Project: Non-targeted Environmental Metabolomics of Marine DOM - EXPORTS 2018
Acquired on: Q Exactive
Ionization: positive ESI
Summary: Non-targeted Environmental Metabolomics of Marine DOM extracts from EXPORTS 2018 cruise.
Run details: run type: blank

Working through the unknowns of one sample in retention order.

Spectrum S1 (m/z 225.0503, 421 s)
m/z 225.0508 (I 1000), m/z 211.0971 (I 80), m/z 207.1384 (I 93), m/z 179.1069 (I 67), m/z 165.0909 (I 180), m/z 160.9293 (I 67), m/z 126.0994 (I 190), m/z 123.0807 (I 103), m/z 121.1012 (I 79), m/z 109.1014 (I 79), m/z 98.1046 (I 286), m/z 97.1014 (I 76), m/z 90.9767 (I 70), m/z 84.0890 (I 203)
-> No annotation.

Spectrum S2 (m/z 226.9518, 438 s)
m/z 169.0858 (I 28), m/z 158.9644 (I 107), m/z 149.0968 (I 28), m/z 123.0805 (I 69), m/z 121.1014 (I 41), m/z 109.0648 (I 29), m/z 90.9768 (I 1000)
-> Likely inorganic or metal-containing ion.

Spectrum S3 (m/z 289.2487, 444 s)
m/z 244.1917 (I 55) C13H26NO3+, m/z 226.1803 (I 1000) C13H24NO2+, m/z 224.9655 (I 25), m/z 220.9348 (I 136), m/z 181.1589 (I 21), m/z 180.1749 (I 95) C12H22N+, m/z 163.1481 (I 45) C12H19+, m/z 121.1014 (I 29), m/z 113.0596 (I 21), m/z 107.0856 (I 22), m/z 98.9843 (I 43), m/z 95.0854 (I 33), m/z 93.0700 (I 22), m/z 90.9767 (I 475)
-> Best ion formula, uncertain: C15H33N2O3+. Another ion of the same compound would help confirm this.
